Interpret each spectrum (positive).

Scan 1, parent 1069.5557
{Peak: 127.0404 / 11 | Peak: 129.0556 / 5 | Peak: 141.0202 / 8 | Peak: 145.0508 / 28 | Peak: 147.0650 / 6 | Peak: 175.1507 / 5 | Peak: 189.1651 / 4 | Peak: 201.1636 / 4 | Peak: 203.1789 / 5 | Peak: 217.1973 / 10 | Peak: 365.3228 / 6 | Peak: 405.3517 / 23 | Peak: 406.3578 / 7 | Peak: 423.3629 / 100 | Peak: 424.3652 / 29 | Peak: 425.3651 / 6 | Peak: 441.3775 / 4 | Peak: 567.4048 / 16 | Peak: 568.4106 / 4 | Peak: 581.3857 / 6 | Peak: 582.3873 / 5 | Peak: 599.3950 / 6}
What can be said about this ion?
Likely Soyasaponin bg, CC1=C(O)C(=O)CC(OC2CC(C)(C)CC3C4=CCC5C6(C)CCC(OC7OC(C(=O)O)C(O)C(O)C7OC7OC(CO)C(O)C(O)C7OC7OC(C)C(O)C(O)C7O)C(C)(CO)C6CCC5(C)C4(C)CCC23C)O1 or a close isomer (C54H84O21, [M+H]+). RT = 5.6 min.
Chance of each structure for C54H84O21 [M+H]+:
- Soyasaponin bg, CC1=C(O)C(=O)CC(OC2CC(C)(C)CC3C4=CCC5C6(C)CCC(OC7OC(C(=O)O)C(O)C(O)C7OC7OC(CO)C(O)C(O)C7OC7OC(C)C(O)C(O)C7O)C(C)(CO)C6CCC5(C)C4(C)CCC23C)O1, p=71%
- something else, p=29%
Annotated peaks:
- 599.3950: C36H55O7+
- 423.3629: C30H47O+
- 405.3517: C30H45+
- 365.3228: C27H41+
- 217.1973: C16H25+
- 201.1636: C15H21+
- 189.1651: C14H21+
- 147.0650: C6H11O4+
- 145.0508: C6H9O4+
- 141.0202: C6H5O4+
- 129.0556: C6H9O3+
- 127.0404: C6H7O3+

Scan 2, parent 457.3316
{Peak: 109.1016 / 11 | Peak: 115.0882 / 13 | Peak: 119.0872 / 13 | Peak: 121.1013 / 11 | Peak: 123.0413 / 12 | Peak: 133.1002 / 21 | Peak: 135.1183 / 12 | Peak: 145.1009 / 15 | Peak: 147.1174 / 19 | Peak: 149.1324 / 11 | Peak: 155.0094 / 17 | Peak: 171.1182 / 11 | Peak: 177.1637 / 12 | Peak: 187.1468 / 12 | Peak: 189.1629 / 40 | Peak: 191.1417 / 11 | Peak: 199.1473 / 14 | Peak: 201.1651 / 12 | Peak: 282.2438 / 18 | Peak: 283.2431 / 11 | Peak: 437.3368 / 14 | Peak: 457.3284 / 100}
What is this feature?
Fragments with one fitting formula: 171.1182 C13H15+, 147.1174 C11H15+, 135.1183 C10H15+, 119.0872 C9H11+, 115.0882 C5H11N2O+, 109.1016 C8H13+. No formula scored well. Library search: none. RT = 5.9 min

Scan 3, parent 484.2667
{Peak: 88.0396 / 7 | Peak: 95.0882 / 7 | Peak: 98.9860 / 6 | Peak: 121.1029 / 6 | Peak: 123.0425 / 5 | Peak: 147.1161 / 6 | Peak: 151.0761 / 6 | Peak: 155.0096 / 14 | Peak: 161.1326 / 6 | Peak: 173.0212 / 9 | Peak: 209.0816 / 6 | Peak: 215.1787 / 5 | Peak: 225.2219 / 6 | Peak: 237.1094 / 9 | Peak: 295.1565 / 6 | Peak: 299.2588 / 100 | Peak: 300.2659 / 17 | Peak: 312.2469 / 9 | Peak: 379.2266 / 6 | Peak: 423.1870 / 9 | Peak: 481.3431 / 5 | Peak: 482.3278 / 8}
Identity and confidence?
Best ion formula, uncertain: C21H43NO9P+. Likely class: Glycerophospholipids. RT = 6.1 min.
Annotated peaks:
- 379.2266: C18H36O6P+
- 299.2588: C18H35O3+
- 225.2219: C15H29O+
- 209.0816: C11H13O4+
- 173.0212: C3H10O6P+
- 161.1326: C12H17+
- 151.0761: C9H11O2+
- 121.1029: C9H13+
- 98.9860: H4O4P+
- 88.0396: C3H6NO2+

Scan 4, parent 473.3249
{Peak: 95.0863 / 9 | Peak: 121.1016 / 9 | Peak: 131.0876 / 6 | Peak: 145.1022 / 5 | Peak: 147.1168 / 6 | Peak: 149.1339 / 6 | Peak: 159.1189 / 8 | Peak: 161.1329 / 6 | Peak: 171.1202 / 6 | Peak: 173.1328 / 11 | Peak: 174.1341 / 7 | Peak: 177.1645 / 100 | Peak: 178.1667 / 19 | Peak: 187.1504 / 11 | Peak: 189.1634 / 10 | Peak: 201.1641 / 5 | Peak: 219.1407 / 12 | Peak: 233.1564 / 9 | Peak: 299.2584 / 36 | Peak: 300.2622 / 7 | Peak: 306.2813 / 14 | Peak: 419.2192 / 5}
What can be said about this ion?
Best ion formula, uncertain: C29H45O5+. RT = 6.1 min.
Annotated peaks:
- 299.2584: C18H35O3+
- 233.1564: C15H21O2+
- 219.1407: C14H19O2+
- 201.1641: C15H21+
- 189.1634: C14H21+
- 187.1504: C14H19+
- 177.1645: C13H21+
- 173.1328: C13H17+
- 161.1329: C12H17+
- 159.1189: C12H15+
- 149.1339: C11H17+
- 147.1168: C11H15+
- 145.1022: C11H13+
- 121.1016: C9H13+
- 95.0863: C7H11+

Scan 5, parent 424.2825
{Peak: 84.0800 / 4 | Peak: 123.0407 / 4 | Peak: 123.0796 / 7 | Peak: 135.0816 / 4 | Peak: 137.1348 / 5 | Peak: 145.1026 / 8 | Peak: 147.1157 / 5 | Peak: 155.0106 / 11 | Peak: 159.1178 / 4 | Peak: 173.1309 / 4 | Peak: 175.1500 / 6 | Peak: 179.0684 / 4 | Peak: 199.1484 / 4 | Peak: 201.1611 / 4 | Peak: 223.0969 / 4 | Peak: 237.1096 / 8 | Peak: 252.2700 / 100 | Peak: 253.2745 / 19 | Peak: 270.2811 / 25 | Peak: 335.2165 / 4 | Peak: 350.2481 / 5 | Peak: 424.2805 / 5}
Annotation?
Probably LPE O-15:1, C20H42NO6P, as [M+H]+. A better scan would help confirm this. RT = 6.3 min.
Annotated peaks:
- 424.2805: C20H43NO6P+ precursor
- 350.2481: C17H37NO4P+ (loss of C3H6O2)
- 270.2811: C17H36NO+
- 252.2700: C17H34N+
- 175.1500: C13H19+
- 159.1178: C12H15+
- 155.0106: C3H8O5P+
- 145.1026: C11H13+
- 135.0816: C9H11O+

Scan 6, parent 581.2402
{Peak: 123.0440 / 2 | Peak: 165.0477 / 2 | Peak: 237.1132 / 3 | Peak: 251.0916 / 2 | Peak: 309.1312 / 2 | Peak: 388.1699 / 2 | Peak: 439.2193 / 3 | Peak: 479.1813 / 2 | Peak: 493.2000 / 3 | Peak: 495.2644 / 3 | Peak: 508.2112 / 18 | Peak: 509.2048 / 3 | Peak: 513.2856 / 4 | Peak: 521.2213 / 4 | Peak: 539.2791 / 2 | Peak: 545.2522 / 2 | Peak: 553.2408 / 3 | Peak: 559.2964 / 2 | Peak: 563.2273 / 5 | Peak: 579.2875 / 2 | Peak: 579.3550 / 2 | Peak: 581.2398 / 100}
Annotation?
Losses from the precursor: C2H4O2 to 521.2213. Formula candidates: C25H42O13P+ (score 0.16, explains 69%). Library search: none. RT = 6.4 min

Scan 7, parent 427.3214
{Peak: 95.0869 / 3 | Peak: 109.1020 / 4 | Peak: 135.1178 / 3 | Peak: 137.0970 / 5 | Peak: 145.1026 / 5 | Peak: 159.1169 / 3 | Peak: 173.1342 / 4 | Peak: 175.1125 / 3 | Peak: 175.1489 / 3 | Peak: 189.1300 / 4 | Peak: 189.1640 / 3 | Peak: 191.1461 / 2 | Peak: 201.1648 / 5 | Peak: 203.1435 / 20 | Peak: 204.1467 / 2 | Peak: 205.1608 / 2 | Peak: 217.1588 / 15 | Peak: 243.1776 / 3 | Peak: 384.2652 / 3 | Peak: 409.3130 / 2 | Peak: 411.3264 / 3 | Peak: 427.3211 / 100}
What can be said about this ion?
C28H43O3+; most likely C28H42O3 as [M+H]+. No structure assigned. RT = 6.5 min.
Annotated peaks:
- 427.3211: C28H43O3+ precursor
- 409.3130: C28H41O2+ (loss of H2O)
- 243.1776: C17H23O+
- 217.1588: C15H21O+
- 205.1608: C14H21O+
- 203.1435: C14H19O+
- 201.1648: C15H21+
- 189.1640: C14H21+
- 189.1300: C13H17O+
- 175.1489: C13H19+
- 175.1125: C12H15O+
- 173.1342: C13H17+
- 159.1169: C12H15+
- 145.1026: C11H13+
- 137.0970: C9H13O+
- 135.1178: C10H15+
- 109.1020: C8H13+
- 95.0869: C7H11+

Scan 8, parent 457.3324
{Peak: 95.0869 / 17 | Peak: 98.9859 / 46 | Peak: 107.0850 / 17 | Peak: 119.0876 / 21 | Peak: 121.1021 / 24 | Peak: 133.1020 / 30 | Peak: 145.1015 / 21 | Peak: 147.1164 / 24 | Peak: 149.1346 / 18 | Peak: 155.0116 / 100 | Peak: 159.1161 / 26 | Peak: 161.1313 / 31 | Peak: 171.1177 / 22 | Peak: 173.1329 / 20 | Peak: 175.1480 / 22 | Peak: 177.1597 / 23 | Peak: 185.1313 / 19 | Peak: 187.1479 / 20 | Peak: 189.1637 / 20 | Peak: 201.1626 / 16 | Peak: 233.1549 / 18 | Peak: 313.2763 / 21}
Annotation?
The ion is C29H45O4+. RT = 6.5 min

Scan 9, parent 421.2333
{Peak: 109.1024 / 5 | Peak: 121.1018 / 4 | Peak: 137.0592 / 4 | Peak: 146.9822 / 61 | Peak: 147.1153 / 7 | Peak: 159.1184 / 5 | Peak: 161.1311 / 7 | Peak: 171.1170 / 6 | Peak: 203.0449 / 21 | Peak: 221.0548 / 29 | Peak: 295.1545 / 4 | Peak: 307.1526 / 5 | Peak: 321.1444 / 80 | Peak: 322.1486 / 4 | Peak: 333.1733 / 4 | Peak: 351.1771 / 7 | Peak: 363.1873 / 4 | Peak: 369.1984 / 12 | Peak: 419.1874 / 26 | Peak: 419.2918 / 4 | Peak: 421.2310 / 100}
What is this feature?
Fragments with one fitting formula: 159.1184 C12H15+, 121.1018 C9H13+, 109.1024 C8H13+. No formula scored well. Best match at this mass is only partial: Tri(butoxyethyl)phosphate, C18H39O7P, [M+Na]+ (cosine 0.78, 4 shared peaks). RT = 6.7 min

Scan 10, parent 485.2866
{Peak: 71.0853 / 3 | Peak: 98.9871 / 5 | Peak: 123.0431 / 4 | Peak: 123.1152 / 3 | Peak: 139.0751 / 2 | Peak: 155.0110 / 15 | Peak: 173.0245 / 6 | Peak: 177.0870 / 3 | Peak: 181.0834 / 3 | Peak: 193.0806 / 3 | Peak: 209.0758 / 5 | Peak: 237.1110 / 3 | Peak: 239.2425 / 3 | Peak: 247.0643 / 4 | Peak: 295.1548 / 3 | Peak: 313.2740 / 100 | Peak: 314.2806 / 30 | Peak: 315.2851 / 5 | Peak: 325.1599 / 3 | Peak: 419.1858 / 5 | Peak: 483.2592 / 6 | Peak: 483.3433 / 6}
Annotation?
Probably LPG 16:0, C22H45O9P, as [M+H]+. RT = 6.8 min.
Annotated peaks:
- 313.2740: C19H37O3+
- 155.0110: C3H8O5P+

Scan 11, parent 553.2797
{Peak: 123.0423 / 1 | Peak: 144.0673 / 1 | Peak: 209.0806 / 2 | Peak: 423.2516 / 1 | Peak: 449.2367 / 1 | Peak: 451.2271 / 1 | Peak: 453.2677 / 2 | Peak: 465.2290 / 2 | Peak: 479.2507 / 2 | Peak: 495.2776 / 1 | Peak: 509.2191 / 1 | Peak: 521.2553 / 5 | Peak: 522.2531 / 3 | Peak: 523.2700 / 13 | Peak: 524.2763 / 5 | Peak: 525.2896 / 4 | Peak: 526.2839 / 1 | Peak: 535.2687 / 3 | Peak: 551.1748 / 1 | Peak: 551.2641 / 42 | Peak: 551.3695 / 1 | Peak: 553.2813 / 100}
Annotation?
Losses from the precursor: CH2O to 523.2700, CH4O to 521.2553. No formula scored well. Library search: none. RT = 6.8 min

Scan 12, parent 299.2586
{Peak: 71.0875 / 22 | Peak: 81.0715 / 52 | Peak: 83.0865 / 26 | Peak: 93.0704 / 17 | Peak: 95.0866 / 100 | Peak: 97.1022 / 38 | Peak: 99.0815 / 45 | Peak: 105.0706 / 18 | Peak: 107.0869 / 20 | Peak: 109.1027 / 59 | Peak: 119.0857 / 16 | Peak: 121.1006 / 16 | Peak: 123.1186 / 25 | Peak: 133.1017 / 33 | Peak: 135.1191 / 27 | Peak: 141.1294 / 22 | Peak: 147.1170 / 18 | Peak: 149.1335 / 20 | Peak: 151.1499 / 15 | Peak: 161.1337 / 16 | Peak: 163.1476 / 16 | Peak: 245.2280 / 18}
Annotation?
C18H35O3+; most likely C18H34O3 as [M+H]+. No structure assigned. Likely class: Fatty Acyls. RT = 7.2 min.
Chance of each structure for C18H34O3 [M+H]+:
- 9-Oxooctadecanoic acid, CCCCCCCCCC(=O)CCCCCCCC(=O)O, p=46%
- 10-Oxooctadecanoic acid, CCCCCCCCC(=O)CCCCCCCCC(=O)O, p=5%
- FA 18:1+1O, CCCCCCCCC1OC1CCCCCCCC(=O)O, p=4%
- something else, p=45%
Annotated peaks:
- 245.2280: C18H29+ (loss of 3 H2O)
- 161.1337: C12H17+
- 151.1499: C11H19+
- 149.1335: C11H17+
- 147.1170: C11H15+
- 141.1294: C9H17O+
- 133.1017: C10H13+
- 123.1186: C9H15+
- 119.0857: C9H11+
- 109.1027: C8H13+
- 107.0869: C8H11+
- 105.0706: C8H9+
- 99.0815: C6H11O+
- 97.1022: C7H13+
- 95.0866: C7H11+
- 93.0704: C7H9+
- 83.0865: C6H11+
- 81.0715: C6H9+

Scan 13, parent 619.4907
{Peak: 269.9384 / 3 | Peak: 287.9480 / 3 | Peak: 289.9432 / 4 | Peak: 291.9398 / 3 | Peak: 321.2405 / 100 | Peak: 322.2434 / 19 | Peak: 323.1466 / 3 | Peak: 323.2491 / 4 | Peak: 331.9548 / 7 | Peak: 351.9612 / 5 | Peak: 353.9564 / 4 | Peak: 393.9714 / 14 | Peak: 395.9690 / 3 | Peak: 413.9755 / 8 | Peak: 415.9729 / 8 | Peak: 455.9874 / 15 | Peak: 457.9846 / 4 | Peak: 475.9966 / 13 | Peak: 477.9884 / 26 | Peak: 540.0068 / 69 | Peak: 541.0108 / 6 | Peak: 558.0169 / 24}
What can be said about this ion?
The ion is C36H68NaO6+. Some main peaks are unassigned, so the spectrum may be mixed. RT = 7.3 min

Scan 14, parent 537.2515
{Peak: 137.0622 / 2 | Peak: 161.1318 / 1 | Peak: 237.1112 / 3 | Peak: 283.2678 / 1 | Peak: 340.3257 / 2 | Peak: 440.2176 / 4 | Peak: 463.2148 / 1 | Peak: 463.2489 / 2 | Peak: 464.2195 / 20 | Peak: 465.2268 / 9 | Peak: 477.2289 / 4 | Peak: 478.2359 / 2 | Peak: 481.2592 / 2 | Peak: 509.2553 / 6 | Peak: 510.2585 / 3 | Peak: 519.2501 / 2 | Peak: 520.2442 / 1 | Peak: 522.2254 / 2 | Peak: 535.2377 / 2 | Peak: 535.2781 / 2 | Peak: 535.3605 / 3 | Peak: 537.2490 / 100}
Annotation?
Losses from the precursor: CO to 509.2553, C2H4O2 to 477.2289. No formula scored well. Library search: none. RT = 7.5 min

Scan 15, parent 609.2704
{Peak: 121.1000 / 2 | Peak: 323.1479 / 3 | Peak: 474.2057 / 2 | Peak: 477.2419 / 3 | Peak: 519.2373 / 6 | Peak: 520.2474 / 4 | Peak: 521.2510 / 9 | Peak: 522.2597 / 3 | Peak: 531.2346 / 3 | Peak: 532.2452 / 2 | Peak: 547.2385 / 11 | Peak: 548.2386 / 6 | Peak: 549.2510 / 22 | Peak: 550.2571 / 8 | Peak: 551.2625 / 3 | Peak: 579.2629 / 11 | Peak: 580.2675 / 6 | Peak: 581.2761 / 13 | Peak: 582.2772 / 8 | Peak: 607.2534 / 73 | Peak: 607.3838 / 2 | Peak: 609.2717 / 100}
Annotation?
Losses from the precursor: CO to 581.2761, CH2O to 579.2629, C2H4O2 to 549.2510. No formula scored well. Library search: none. RT = 7.6 min

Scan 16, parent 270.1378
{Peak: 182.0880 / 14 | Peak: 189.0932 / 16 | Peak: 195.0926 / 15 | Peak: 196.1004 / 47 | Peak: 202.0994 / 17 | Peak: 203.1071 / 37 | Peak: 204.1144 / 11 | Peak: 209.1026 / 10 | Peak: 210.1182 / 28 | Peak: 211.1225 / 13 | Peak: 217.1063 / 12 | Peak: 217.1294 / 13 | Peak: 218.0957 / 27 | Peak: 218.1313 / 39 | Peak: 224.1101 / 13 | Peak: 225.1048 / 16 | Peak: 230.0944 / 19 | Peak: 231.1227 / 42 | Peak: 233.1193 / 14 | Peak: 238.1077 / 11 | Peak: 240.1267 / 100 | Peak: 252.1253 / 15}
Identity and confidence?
Losses from the precursor: CH2O to 240.1267, C2H4O2 to 210.1182. No formula scored well. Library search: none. RT = 7.9 min

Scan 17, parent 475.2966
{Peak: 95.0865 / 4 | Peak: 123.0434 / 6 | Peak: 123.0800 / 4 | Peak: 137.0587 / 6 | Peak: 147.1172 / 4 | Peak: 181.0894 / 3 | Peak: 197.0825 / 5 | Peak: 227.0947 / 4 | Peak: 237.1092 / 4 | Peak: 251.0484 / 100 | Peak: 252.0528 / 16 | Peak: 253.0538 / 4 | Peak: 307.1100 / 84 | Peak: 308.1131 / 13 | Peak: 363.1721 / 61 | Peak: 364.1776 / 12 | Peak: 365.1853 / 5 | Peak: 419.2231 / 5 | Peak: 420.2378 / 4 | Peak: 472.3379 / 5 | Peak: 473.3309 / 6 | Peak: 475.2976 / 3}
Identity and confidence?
C28H44O4P+; most likely C28H43O4P as [M+H]+. No structure assigned. Likely class: Organic phosphoric acids and derivatives. RT = 8.1 min.
Chance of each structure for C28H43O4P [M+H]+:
- bis(2,4-ditert-butylphenyl) hydrogen phosphate, CC(C)(C)c1ccc(OP(=O)(O)Oc2ccc(C(C)(C)C)cc2C(C)(C)C)c(C(C)(C)C)c1, p=30%
- bis(2,6-ditert-butylphenyl) hydrogen phosphate, CC(C)(C)c1cccc(C(C)(C)C)c1OP(=O)(O)Oc1c(C(C)(C)C)cccc1C(C)(C)C, p=7%
- CC(C)(C)CC(C)(C)c1ccc(OP(=O)(O)Oc2ccc(C(C)(C)CC(C)(C)C)cc2)cc1, p=4%
- bis(3,5-ditert-butylphenyl) hydrogen phosphate, CC(C)(C)c1cc(OP(=O)(O)Oc2cc(C(C)(C)C)cc(C(C)(C)C)c2)cc(C(C)(C)C)c1, p=3%
- something else, p=56%
Annotated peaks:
- 475.2976: C28H44O4P+ precursor
- 363.1721: C20H28O4P+
- 307.1100: C16H20O4P+
- 251.0484: C12H12O4P+

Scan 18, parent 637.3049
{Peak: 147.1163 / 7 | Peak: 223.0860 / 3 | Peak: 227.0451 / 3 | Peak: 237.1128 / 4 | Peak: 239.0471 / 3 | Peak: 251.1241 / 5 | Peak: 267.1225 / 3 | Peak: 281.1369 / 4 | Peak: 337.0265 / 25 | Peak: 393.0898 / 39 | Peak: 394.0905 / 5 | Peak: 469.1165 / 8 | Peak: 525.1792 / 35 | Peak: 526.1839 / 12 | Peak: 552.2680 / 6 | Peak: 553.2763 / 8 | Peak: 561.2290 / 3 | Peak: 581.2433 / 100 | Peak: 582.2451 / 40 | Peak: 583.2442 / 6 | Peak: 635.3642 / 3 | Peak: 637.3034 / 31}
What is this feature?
Best ion formula, uncertain: C33H51O8P2+. RT = 8.2 min.
Chance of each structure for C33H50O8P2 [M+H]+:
- CC(C)(C)c1ccc(OP2(=O)OCC3(CO2)COP(=O)(Oc2ccc(C(C)(C)C)cc2C(C)(C)C)OC3)c(C(C)(C)C)c1, p=47%
- something else, p=53%
Annotated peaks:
- 637.3034: C33H51O8P2+ precursor
- 581.2433: C29H43O8P2+ (loss of C4H8)
- 525.1792: C25H35O8P2+
- 393.0898: C15H23O8P2+
- 237.1128: C13H17O4+

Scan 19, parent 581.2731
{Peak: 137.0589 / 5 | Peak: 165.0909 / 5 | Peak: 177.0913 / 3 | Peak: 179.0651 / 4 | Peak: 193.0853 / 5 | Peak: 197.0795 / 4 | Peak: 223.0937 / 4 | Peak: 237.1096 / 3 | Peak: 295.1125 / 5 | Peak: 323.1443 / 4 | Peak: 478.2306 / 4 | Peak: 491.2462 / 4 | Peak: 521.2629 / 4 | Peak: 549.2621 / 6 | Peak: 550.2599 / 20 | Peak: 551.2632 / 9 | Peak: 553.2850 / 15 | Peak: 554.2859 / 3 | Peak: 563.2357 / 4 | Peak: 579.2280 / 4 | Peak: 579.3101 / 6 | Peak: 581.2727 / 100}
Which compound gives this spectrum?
Best ion formula, uncertain: C31H42NaO9+. RT = 8.4 min.
Annotated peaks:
- 581.2727: C31H42NaO9+ precursor
- 237.1096: C11H18NaO4+
- 223.0937: C10H16NaO4+
- 197.0795: C8H14NaO4+
- 193.0853: C9H14NaO3+
- 177.0913: C11H13O2+
- 137.0589: C6H10NaO2+

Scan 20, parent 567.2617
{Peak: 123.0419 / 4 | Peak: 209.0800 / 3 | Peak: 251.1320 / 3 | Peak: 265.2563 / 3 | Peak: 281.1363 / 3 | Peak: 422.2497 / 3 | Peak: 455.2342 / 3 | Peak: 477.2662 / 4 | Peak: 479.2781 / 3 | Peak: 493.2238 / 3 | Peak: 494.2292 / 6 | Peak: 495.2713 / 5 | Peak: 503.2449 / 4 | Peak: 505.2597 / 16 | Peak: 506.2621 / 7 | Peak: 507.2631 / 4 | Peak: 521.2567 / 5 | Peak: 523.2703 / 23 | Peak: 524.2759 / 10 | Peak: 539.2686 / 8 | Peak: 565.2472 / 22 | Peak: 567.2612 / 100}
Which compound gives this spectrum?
Losses from the precursor: CO to 539.2686, CO2 to 523.2703, CH2O2 to 521.2567, CH2O2 + H2O to 503.2449. No formula scored well. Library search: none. RT = 8.5 min

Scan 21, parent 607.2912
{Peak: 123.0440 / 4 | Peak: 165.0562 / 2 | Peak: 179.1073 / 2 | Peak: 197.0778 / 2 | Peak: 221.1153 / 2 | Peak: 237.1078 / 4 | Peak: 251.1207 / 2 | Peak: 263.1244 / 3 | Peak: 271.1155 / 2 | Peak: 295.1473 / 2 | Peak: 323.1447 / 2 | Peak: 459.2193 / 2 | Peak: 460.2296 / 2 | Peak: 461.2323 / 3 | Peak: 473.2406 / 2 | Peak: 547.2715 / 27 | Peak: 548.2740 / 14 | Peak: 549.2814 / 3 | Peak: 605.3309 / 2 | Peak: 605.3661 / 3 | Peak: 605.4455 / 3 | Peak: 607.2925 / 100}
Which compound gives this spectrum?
Best ion formula, uncertain: C33H44NaO9+. RT = 8.8 min.
Annotated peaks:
- 607.2925: C33H44NaO9+ precursor
- 549.2814: C31H42NaO7+ (loss of C2H2O2)
- 461.2323: C27H34NaO5+
- 459.2193: C27H32NaO5+
- 221.1153: C11H18NaO3+
- 179.1073: C11H15O2+
- 165.0562: C9H9O3+
- 123.0440: C7H7O2+

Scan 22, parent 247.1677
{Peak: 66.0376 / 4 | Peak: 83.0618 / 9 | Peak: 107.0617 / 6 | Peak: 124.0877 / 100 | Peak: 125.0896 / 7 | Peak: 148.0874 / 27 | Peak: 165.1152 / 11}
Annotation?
Best ion formula, uncertain: C12H19N6+. RT = 8.9 min.
Annotated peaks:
- 165.1152: C8H13N4+ (loss of C4H6N2)
- 148.0874: C8H10N3+ (loss of C4H9N3)
- 124.0877: C6H10N3+
- 107.0617: C6H7N2+
- 83.0618: C4H7N2+

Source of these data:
Source: Diceros bicornis
Mass spectrometer: maXis
Preparation in this study: Serum extracted with methanol; C18 reversed-phase UHPLC on Bruker maXis Q-TOF, positive mode LC-MS/MS.
Extract: methanol
Material: serum
Dataset: SD Zoo - Rhino serum - 2020
